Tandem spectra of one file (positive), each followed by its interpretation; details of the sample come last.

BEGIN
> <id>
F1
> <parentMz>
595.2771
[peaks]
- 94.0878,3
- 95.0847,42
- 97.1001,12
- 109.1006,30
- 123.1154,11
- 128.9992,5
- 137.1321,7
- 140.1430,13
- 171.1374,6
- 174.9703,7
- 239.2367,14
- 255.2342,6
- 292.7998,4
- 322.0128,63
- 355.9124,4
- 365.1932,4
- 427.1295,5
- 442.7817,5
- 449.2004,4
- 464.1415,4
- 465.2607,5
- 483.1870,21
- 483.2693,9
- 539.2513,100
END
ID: Low-mass fragments fit 140.1430 C9H18N+, 137.1321 C10H17+, 109.1006 C8H13+, 97.1001 C7H13+, 95.0847 C7H11+. Retention time: 2314 s.

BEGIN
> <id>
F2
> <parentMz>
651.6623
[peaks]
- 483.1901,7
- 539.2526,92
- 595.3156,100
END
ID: Ion formula probably C42H85N2O2+. What was isolated is the M+2 isotope of that ion. Retention time: 2322 s.

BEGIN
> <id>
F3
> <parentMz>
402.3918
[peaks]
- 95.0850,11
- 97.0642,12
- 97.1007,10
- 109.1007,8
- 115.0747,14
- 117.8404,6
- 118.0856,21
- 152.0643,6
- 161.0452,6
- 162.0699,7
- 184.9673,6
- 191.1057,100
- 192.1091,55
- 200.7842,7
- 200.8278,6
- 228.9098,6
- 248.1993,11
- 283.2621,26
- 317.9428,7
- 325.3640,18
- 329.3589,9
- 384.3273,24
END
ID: Low-mass fragments fit 118.0856 C5H12NO2+, 109.1007 C8H13+, 97.1007 C7H13+, 95.0850 C7H11+. Retention time: 2323 s.

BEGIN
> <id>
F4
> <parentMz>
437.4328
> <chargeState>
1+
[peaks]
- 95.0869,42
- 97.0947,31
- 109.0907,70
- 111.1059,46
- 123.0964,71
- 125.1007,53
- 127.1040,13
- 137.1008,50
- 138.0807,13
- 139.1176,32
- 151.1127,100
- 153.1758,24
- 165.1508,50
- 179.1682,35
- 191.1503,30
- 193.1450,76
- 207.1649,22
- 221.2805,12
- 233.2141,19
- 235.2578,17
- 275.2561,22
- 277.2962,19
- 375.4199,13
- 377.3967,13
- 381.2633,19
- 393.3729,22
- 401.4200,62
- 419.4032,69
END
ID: Ion formula C29H57O2+; adduct and structure open. A better scan would help confirm this. Some main peaks are unassigned, so the spectrum may be mixed. Retention time: 2344 s.

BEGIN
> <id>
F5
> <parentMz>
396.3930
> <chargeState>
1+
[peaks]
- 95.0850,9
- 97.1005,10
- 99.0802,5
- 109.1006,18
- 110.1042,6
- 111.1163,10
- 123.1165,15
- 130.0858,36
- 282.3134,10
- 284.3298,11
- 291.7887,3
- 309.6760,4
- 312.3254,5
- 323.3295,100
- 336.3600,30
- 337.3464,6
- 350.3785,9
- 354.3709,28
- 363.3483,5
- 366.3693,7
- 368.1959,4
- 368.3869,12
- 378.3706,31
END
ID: Low-mass fragments fit 130.0858 C6H12NO2+, 123.1165 C9H15+, 111.1163 C8H15+, 109.1006 C8H13+, 97.1005 C7H13+. Retention time: 2345 s.

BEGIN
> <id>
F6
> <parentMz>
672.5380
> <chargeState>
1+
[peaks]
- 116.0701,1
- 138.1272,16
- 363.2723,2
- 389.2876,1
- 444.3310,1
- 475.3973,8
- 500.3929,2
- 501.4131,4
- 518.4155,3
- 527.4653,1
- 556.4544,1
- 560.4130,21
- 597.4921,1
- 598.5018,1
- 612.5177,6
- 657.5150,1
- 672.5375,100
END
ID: Ion formula probably C38H74NO8+. A better scan would help confirm this. Retention time: 2350 s.

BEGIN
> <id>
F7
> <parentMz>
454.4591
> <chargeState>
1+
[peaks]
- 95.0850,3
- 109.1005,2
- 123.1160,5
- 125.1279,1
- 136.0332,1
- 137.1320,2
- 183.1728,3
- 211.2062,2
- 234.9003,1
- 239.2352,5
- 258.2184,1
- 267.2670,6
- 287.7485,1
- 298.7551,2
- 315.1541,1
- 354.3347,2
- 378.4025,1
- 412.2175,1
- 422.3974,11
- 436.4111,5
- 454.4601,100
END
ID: Ion formula probably C29H60NO2+. A better scan would help confirm this. Retention time: 2353 s.

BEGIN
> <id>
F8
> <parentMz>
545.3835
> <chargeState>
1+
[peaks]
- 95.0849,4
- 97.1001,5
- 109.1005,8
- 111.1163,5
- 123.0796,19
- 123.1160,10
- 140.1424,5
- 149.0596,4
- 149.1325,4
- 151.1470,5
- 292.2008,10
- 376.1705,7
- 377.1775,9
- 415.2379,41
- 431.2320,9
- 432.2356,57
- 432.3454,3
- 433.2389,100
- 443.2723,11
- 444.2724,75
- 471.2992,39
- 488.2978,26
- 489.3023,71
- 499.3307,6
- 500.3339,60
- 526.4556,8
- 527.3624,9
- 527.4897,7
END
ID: Low-mass fragments fit 151.1470 C11H19+, 140.1424 C9H18N+, 123.1160 C9H15+, 109.1005 C8H13+. Retention time: 2355 s.

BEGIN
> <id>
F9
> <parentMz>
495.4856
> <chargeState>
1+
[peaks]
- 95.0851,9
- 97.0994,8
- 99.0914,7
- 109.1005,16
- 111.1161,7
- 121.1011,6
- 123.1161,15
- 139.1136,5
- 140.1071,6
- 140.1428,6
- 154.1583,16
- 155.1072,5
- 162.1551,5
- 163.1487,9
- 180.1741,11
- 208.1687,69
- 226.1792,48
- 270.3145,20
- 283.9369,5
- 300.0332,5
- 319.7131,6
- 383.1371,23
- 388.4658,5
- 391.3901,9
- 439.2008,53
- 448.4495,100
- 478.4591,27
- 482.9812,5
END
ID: Ion formula C31H63N2O2+; adduct and structure open. A better scan would help confirm this. Retention time: 2361 s.

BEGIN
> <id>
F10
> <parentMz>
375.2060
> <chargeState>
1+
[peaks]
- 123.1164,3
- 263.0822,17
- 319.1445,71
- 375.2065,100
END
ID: Formula candidates: C22H32O3P+ (100% of fragment height); C23H32ClO2+ (100% of fragment height). Losses from the precursor: C4H8 to 319.1445. Retention time: 2363 s.

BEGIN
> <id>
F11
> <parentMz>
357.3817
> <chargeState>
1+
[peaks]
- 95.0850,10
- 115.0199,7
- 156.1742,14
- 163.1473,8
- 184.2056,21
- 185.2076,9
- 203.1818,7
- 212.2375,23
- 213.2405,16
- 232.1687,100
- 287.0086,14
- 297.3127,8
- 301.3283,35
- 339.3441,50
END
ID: Low-mass fragments fit 156.1742 C10H22N+, 95.0850 C7H11+. Retention time: 2372 s.

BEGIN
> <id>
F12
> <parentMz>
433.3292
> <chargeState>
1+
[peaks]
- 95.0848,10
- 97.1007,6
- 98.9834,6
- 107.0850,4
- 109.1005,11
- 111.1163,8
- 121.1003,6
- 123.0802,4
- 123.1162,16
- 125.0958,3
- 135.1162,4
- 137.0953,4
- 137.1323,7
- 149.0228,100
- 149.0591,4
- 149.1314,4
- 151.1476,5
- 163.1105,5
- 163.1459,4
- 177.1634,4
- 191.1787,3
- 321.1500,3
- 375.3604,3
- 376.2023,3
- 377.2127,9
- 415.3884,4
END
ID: Assigned ions: 149.0228 C8H5O3+, 137.1323 C10H17+, 123.1162 C9H15+, 111.1163 C8H15+, 109.1005 C8H13+, 95.0848 C7H11+. C27H45O4+; most likely C27H44O4 as [M+H]+. No structure assigned. Retention time: 2374 s.

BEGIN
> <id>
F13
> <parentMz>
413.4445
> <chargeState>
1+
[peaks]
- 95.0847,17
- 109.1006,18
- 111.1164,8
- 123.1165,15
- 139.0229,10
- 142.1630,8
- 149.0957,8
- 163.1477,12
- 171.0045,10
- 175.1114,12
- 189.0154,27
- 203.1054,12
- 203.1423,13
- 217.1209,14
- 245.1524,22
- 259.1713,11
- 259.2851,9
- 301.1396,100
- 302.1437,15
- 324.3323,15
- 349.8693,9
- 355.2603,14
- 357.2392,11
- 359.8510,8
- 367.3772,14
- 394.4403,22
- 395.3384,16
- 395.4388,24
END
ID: Low-mass fragments fit 163.1477 C12H19+, 149.0957 C10H13O+, 123.1165 C9H15+, 109.1006 C8H13+, 95.0847 C7H11+. Retention time: 2380 s.

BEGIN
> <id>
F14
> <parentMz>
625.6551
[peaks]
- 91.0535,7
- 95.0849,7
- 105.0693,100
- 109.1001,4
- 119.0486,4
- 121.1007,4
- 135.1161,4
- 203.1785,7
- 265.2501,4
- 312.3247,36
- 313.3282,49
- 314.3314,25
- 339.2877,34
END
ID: Low-mass fragments fit 105.0693 C8H9+, 95.0849 C7H11+, 91.0535 C7H7+. Retention time: 2400 s.

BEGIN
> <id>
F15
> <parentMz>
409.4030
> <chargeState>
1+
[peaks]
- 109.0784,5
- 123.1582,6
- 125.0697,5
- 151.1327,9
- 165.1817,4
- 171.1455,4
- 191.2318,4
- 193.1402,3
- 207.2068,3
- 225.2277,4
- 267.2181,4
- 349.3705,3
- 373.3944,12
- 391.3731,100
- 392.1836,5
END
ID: Ion formula C27H53O2+; adduct and structure open. A better scan would help confirm this. Some main peaks are unassigned, so the spectrum may be mixed. Retention time: 2403 s.

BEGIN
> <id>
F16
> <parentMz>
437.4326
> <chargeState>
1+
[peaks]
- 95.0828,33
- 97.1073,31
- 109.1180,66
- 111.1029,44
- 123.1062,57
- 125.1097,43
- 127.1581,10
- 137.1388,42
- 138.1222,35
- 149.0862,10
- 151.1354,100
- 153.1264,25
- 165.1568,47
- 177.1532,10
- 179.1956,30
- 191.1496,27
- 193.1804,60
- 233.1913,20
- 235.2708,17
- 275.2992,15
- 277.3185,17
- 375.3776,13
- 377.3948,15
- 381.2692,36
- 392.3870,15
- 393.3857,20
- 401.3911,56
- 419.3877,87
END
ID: Ion formula C29H57O2+; adduct and structure open. A better scan would help confirm this. Some main peaks are unassigned, so the spectrum may be mixed. Retention time: 2407 s.

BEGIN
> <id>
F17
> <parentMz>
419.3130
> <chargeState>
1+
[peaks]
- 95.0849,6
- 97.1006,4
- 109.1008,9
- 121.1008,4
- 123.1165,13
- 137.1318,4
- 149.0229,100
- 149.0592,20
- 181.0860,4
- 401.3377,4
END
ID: C26H43O4+; most likely C26H42O4 as [M+H]+. No structure assigned. A better scan would help confirm this. Retention time: 2408 s.
Chance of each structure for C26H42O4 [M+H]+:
2-(16-methylheptadecoxycarbonyl)benzoic acid, CC(C)CCCCCCCCCCCCCCCOC(=O)c1ccccc1C(=O)O 8%
2-octadecoxycarbonylbenzoic acid, CCCCCCCCCCCCCCCCCCOC(=O)c1ccccc1C(=O)O 7%
Diisononyl phthalate, CC(C)CCCCCCOC(=O)c1ccccc1C(=O)OCCCCCCC(C)C 4%
2-octadecan-2-yloxycarbonylbenzoic acid, CCCCCCCCCCCCCCCCC(C)OC(=O)c1ccccc1C(=O)O 4%
other 77%

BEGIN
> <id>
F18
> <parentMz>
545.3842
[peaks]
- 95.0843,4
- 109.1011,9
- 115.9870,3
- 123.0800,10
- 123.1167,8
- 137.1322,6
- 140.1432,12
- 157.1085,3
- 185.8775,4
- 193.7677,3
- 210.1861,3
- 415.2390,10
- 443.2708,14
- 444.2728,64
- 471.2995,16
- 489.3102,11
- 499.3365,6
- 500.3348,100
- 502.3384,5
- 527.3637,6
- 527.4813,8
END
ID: Low-mass fragments fit 140.1432 C9H18N+, 137.1322 C10H17+, 123.1167 C9H15+, 123.0800 C8H11O+, 109.1011 C8H13+. Retention time: 2418 s.

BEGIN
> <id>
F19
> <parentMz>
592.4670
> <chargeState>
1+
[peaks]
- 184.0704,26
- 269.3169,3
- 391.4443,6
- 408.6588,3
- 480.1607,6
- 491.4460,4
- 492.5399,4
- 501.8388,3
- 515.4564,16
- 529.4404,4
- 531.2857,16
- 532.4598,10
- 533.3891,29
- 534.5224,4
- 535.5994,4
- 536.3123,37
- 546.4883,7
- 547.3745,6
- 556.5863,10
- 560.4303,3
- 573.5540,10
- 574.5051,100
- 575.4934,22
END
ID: Ion formula C32H67NO6P+; adduct and structure open. A better scan would help confirm this. Retention time: 2430 s.

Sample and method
Species: Homo sapiens
Acquired on: LTQ Orbitrap Velos
Preparation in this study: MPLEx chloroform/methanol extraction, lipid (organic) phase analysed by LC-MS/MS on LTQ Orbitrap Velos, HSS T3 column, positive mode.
Time: 48 h
Material: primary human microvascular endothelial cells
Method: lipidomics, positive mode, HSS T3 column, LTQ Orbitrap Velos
Treatment: mock infection
Extract: MPLEx chloroform phase (lipids)
Title: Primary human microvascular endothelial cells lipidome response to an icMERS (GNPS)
Keywords: omics, lipidomics, MERS-CoV
